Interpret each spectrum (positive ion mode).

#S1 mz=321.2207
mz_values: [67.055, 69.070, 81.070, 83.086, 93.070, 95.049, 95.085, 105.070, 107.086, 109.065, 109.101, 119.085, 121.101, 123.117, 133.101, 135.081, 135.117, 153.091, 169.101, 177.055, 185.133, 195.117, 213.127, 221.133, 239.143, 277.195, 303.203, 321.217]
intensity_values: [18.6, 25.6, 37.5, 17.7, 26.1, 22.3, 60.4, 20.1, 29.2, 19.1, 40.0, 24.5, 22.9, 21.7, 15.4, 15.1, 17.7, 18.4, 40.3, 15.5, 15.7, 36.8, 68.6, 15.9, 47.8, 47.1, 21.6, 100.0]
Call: Tentative formulas, best first: C23H29O+ 0.85. Assuming C23H29O+: assigned ions: 277.195 C21H25+, 239.143 C17H19O+, 221.133 C17H17+, 213.127 C15H17O+, 195.117 C15H15+, 185.133 C14H17+, 169.101 C13H13+, 135.117 C10H15+, 135.081 C9H11O+, 133.101 C10H13+, 123.117 C9H15+, 121.101 C9H13+, 119.085 C9H11+, 109.101 C8H13+, 109.065 C7H9O+, 107.086 C8H11+, 105.070 C8H9+, 95.085 C7H11+, 95.049 C6H7O+, 93.070 C7H9+, 83.086 C6H11+, 81.070 C6H9+, 69.070 C5H9+, 67.055 C5H7+. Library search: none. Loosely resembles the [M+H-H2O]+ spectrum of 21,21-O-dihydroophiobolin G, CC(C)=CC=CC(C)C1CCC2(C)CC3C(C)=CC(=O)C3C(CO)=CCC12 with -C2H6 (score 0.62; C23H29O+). RT = 257 s

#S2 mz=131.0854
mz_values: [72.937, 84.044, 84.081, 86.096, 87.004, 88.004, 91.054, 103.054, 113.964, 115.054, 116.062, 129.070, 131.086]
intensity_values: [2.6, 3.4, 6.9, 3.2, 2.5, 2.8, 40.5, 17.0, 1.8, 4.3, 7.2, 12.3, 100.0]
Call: Neutral losses: C2H4 to 103.054. Small ions: 129.070 C10H9+, 115.054 C9H7+, 103.054 C8H7+, 91.054 C7H7+. No formula scored well. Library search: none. RT = 258 s

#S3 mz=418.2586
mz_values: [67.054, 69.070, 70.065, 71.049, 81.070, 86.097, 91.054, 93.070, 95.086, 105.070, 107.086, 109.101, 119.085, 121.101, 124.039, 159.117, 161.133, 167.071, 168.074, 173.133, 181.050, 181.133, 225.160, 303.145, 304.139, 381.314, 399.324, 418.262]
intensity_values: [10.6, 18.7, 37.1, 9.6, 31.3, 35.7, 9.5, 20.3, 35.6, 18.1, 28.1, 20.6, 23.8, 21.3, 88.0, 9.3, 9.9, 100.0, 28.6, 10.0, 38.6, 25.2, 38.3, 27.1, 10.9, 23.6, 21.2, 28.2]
ion: ["C5H7+", "C5H9+", null, "C4H7O+", "C6H9+", null, "C7H7+", "C7H9+", "C7H11+", "C8H9+", "C8H11+", "C8H13+", "C9H11+", "C9H13+", null, "C12H15+", "C12H17+", "C9H11O3+", null, "C13H17+", "C9H9O4+", null, null, null, null, null, null, "precursor"]
Call: Tentative composition C24H36NO5+. RT = 261 s

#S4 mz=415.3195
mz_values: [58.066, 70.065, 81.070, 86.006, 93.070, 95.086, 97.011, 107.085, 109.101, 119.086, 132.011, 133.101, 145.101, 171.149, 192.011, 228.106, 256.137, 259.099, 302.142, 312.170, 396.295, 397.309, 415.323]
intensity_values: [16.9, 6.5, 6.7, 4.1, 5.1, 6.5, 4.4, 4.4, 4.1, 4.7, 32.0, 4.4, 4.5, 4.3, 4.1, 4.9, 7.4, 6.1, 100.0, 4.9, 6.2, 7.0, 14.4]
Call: Tentative composition C27H43O3+. Some main peaks are unassigned, so the spectrum may be mixed. RT = 262 s

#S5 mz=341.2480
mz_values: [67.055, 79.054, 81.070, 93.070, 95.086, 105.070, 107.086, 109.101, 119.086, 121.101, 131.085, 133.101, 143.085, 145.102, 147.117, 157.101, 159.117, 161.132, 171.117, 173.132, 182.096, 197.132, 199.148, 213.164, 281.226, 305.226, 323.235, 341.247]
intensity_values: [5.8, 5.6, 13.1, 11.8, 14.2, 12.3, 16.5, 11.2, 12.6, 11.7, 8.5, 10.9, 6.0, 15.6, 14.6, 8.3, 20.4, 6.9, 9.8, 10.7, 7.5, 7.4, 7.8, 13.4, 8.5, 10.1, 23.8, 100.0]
ion: ["C5H7+", "C6H7+", "C6H9+", "C7H9+", "C7H11+", "C8H9+", "C8H11+", "C8H13+", "C9H11+", "C9H13+", "C10H11+", "C10H13+", "C11H11+ (loss of C12H22O2)", "C11H13+ (loss of C12H20O2)", "C11H15+ (loss of C12H18O2)", "C12H13+ (loss of C11H20O2)", "C12H15+ (loss of C11H18O2)", "C12H17+ (loss of C11H16O2)", "C13H15+ (loss of C10H18O2)", "C13H17+ (loss of C10H16O2)", null, "C15H17+ (loss of C8H16O2)", "C15H19+ (loss of C8H14O2)", "C16H21+ (loss of C7H12O2)", "C21H29+ (loss of C2H4O2)", "C23H29+ (loss of 2 H2O)", null, "precursor"]
Call: Ion C23H33O2+, likely [M+H-2H2O]+ of C23H36O4; structure open. Class: Steroids and steroid derivatives. RT = 269 s

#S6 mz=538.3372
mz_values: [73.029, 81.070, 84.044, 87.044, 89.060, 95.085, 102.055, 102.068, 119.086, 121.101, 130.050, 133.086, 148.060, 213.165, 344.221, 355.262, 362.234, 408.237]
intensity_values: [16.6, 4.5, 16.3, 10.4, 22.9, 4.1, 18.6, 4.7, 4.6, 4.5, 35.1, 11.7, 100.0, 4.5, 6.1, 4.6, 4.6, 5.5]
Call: Tentative formulas, best first: C29H48NO8+ 0.80. Assuming C29H48NO8+: fragments: 408.237 C22H34NO6+, 362.234 C21H32NO4+, 355.262 C24H35O2+, 344.221 C21H30NO3+, 213.165 C16H21+, 121.101 C9H13+, 119.086 C9H11+, 95.085 C7H11+, 87.044 C4H7O2+, 81.070 C6H9+, 73.029 C3H5O2+. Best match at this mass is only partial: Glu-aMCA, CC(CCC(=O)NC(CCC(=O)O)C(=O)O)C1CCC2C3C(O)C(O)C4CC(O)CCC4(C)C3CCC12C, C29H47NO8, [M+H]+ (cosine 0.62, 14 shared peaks). RT = 269 s

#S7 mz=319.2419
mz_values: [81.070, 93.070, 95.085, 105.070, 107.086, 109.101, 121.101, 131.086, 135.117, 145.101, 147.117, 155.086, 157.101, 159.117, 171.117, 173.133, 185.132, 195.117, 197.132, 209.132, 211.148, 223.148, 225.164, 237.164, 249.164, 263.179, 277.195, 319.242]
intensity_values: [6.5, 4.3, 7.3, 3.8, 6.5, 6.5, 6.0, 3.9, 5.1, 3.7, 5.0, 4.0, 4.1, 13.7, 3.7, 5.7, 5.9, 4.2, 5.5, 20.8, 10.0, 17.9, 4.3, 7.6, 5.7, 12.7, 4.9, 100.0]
ion: ["C6H9+", "C7H9+", "C7H11+", "C8H9+", "C8H11+", "C8H13+", "C9H13+ (loss of C15H18)", "C10H11+ (loss of C14H20)", "C10H15+ (loss of C14H16)", "C11H13+ (loss of C13H18)", "C11H15+ (loss of C13H16)", "C12H11+ (loss of C12H20)", "C12H13+ (loss of C12H18)", "C12H15+ (loss of C12H16)", "C13H15+ (loss of C11H16)", "C13H17+ (loss of C11H14)", "C14H17+ (loss of C10H14)", "C15H15+ (loss of C9H16)", "C15H17+ (loss of C9H14)", "C16H17+ (loss of C8H14)", "C16H19+ (loss of C8H12)", "C17H19+ (loss of C7H12)", "C17H21+ (loss of C7H10)", "C18H21+ (loss of C6H10)", "C19H21+ (loss of C5H10)", "C20H23+ (loss of C4H8)", "C21H25+ (loss of C3H6)", "precursor"]
Call: Tentative composition C24H31+. RT = 270 s

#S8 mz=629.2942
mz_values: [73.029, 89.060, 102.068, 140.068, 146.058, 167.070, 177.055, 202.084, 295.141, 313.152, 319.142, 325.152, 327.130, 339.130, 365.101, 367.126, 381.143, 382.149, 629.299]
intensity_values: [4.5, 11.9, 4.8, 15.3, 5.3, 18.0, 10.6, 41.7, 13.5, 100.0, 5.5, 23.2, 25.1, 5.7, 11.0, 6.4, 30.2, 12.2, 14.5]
ion: ["C3H5O2+", null, null, "C5H11NNaO2+", "C7H9NNaO+", "C9H11O3+", "C10H9O3+", "C10H13NNaO2+", "C16H20N2NaO2+", "C16H22N2NaO3+", "C18H20N2NaO2+", "C17H22N2NaO3+", null, null, null, null, null, null, "precursor"]
Call: Ion C33H42N4NaO7+, likely [M+Na]+ of C33H42N4O7; structure open. Class: Tetrapyrroles and derivatives. RT = 271 s

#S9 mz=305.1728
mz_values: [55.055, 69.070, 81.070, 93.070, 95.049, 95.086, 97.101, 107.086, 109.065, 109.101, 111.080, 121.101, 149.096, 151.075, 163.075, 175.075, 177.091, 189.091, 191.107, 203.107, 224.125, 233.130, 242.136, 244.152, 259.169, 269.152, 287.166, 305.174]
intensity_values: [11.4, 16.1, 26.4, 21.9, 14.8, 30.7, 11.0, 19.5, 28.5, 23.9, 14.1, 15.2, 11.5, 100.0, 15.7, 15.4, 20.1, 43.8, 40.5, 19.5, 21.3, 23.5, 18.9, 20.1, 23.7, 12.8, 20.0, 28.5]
ion: ["C4H7+", "C5H9+", "C6H9+", "C7H9+", "C6H7O+", "C7H11+", "C7H13+", "C8H11+ (loss of C10H14O4)", "C7H9O+ (loss of C11H16O3)", "C8H13+ (loss of C10H12O4)", "C7H11O+ (loss of C11H14O3)", "C9H13+ (loss of C9H12O4)", "C10H13O+ (loss of C8H12O3)", "C9H11O2+ (loss of C9H14O2)", "C10H11O2+ (loss of C8H14O2)", "C11H11O2+ (loss of C7H14O2)", "C11H13O2+ (loss of C7H12O2)", "C12H13O2+ (loss of C6H12O2)", "C12H15O2+ (loss of C6H10O2)", "C13H15O2+ (loss of C5H10O2)", null, null, null, null, "C17H23O2+ (loss of CH2O2)", "C18H21O2+ (loss of 2 H2O)", null, "precursor"]
Call: Ion C18H25O4+, likely [M+H]+ of C18H24O4; structure open. RT = 272 s

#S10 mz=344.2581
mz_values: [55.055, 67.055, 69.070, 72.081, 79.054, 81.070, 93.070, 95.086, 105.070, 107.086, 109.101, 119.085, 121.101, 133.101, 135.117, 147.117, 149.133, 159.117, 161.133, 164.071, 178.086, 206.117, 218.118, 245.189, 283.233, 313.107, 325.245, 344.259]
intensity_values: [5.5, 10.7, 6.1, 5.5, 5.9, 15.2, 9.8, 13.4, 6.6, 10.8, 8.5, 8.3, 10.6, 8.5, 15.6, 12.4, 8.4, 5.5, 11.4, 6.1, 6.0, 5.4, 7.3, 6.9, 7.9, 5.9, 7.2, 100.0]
ion: ["C4H7+", "C5H7+", "C5H9+", "C4H10N+", "C6H7+", "C6H9+", "C7H9+", "C7H11+", "C8H9+", "C8H11+", "C8H13+", "C9H11+", "C9H13+", "C10H13+", "C10H15+", "C11H15+ (loss of C11H19NO2)", "C11H17+ (loss of C11H17NO2)", "C12H15+ (loss of C10H19NO2)", "C12H17+ (loss of C10H17NO2)", "C9H10NO2+ (loss of C13H24)", "C10H12NO2+ (loss of C12H22)", "C12H16NO2+ (loss of C10H18)", "C13H16NO2+ (loss of C9H18)", "C17H25O+ (loss of C5H9NO)", null, null, null, "precursor"]
Call: Tentative composition C22H34NO2+. RT = 274 s

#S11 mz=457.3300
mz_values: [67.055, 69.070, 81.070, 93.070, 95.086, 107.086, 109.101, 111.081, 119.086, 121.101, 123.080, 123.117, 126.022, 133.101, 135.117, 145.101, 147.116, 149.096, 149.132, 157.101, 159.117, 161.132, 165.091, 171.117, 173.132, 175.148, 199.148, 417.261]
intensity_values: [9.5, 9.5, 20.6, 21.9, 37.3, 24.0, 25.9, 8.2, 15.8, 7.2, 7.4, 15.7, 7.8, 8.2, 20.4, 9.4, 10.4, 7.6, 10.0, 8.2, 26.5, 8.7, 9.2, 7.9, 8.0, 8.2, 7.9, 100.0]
ion: ["C5H7+", "C5H9+", "C6H9+", "C7H9+", "C7H11+", "C8H11+", "C8H13+", "C7H11O+", "C9H11+", "C9H13+", "C8H11O+", "C9H15+", null, "C10H13+", "C10H15+", "C11H13+", "C11H15+", "C10H13O+", "C11H17+", "C12H13+", "C12H15+", "C12H17+", "C10H13O2+", "C13H15+", "C13H17+", "C13H19+", "C15H19+", null]
Call: Tentative composition C29H45O4+. RT = 274 s.
Candidates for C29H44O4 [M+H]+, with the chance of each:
  C=C1C(C(C)CCC=C(C)C(=O)O)CCC2(C)C1C=C1C2CCC(CC)C1(C)CCC(=O)O: 0.17
  CC(C)=CCCC1=C2C(CC3(C)C2CC(O)C2C4(C)CCC(O)C(C)C4CCC23C)OC1=O: 0.09
  none of these: 0.74

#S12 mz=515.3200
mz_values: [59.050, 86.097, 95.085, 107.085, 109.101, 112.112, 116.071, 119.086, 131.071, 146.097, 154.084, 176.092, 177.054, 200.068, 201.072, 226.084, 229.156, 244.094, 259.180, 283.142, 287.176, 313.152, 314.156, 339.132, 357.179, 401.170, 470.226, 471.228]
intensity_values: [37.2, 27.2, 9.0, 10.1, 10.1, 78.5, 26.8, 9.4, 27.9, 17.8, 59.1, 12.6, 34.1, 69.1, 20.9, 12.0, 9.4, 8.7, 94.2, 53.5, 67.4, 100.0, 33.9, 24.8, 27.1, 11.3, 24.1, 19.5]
ion: ["C3H7O+", "C5H12N+", "C7H11+", "C8H11+", "C8H13+", "C7H14N+", "C5H10NO2+", "C9H11+", "C6H11O3+", "C10H12N+", null, "C7H14NO4+", "C10H9O3+", "C9H12O5+•", null, null, null, null, "C16H23N2O+", "C14H21NO5+•", "C17H23N2O2+", "C13H21N4O5+", null, null, "C20H25N2O4+ (loss of C8H18N2O)", null, null, null]
Call: Ion C28H43N4O5+, likely [M+H]+ of C28H42N4O5; structure open. A better scan would help confirm this. RT = 281 s

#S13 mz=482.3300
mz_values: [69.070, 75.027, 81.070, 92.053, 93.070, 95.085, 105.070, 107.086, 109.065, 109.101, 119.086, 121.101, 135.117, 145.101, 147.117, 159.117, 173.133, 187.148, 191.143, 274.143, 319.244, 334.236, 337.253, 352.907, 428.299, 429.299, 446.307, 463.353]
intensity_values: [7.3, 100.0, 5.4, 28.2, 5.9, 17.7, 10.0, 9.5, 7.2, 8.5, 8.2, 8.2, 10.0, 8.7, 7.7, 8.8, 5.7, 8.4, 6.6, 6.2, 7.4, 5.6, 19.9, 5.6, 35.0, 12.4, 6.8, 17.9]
ion: ["C5H9+", "C3H7S+", "C6H9+", "C3H10NS+", "C7H9+", "C7H11+", "C8H9+", "C8H11+", "C7H9O+", "C8H13+", "C9H11+", "C9H13+", "C10H15+", "C11H13+", "C11H15+", "C12H15+", "C13H17+", "C14H19+", "C13H19O+", null, "C21H35S+ (loss of C6H13NO4)", "C20H32NO3+ (loss of C7H16OS)", "C24H33O+ (loss of C3H15NO3S)", null, "C27H42NOS+ (loss of 3 H2O)", null, "C27H44NO2S+ (loss of 2 H2O)", null]
Call: Tentatively CSCCNC(=O)CCC(C)C1CCC2C3C(O)CC4CC(O)CCC4(C)C3CC(O)C12C or a related isomer (C27H47NO4S, [M+H]+). A better scan would help confirm this. RT = 286 s.
Candidates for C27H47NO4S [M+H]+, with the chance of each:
  CSCCNC(=O)CCC(C)C1CCC2C3C(O)CC4CC(O)CCC4(C)C3CC(O)C12C: 0.32
  CSCCNC(=O)CCC(C)C1CCC2C3C(O)C(O)C4CC(O)CCC4(C)C3CCC12C: 0.11
  none of these: 0.57

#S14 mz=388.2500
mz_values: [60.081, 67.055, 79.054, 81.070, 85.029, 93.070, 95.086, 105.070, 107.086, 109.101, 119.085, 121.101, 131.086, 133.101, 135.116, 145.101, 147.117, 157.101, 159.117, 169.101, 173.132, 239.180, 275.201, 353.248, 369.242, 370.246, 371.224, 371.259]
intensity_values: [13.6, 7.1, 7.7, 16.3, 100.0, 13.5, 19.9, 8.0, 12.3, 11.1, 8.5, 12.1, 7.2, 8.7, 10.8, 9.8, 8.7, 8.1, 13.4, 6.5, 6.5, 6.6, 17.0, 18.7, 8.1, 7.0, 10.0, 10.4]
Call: Neutral losses: NH3 to 371.224. Tentative formulas, best first: C20H38NO4S+ 0.75. Assuming C20H38NO4S+: main product ions: 371.224 C20H35O4S+, 275.201 C18H27O2+, 239.180 C18H23+, 173.132 C13H17+, 169.101 C13H13+, 159.117 C12H15+, 157.101 C12H13+, 147.117 C11H15+, 145.101 C11H13+, 135.116 C10H15+, 133.101 C10H13+, 131.086 C10H11+, 121.101 C9H13+, 119.085 C9H11+, 109.101 C8H13+, 107.086 C8H11+, 105.070 C8H9+, 95.086 C7H11+, 93.070 C7H9+, 85.029 C4H5O2+, 81.070 C6H9+, 79.054 C6H7+, 67.055 C5H7+, 60.081 C3H10N+. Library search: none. RT = 287 s

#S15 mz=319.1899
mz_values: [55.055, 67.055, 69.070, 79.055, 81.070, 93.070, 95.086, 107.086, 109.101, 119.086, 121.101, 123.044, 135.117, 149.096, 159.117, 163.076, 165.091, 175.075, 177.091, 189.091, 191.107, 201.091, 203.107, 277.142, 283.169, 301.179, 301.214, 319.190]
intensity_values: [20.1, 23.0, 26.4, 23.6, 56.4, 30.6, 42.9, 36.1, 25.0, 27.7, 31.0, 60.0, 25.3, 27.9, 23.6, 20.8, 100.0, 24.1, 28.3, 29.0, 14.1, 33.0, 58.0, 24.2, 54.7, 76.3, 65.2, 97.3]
ion: ["C4H7+", "C5H7+", "C5H9+", "C6H7+", "C6H9+", "C7H9+", "C7H11+", "C8H11+", "C8H13+", "C9H11+", "C9H13+ (loss of C10H14O4)", "C7H7O2+ (loss of C12H20O2)", "C10H15+ (loss of C9H12O4)", "C10H13O+ (loss of C9H14O3)", "C12H15+ (loss of C7H12O4)", "C10H11O2+ (loss of C9H16O2)", "C10H13O2+ (loss of C9H14O2)", "C11H11O2+ (loss of C8H16O2)", "C11H13O2+ (loss of C8H14O2)", "C12H13O2+ (loss of C7H14O2)", "C12H15O2+ (loss of C7H12O2)", "C13H13O2+ (loss of C6H14O2)", "C13H15O2+ (loss of C6H12O2)", null, "C19H23O2+ (loss of 2 H2O)", "C19H25O3+ (loss of H2O)", null, "precursor"]
Call: Ion C19H27O4+, likely [M+H]+ of C19H26O4; structure open. RT = 289 s.
Candidates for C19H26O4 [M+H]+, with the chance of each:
  Cc1c(C)c2c(c(C)c1O)C=CC(C)(CCCC(C)C(=O)O)O2 (in silico): 0.12
  none of these: 0.88

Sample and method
Source: Homo sapiens
Acquired on: Q Exactive
Preparation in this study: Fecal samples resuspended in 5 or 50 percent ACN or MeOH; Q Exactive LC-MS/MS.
This injection: material: feces; extract: 50% acetonitrile
Study: Fecal characterization test dataset
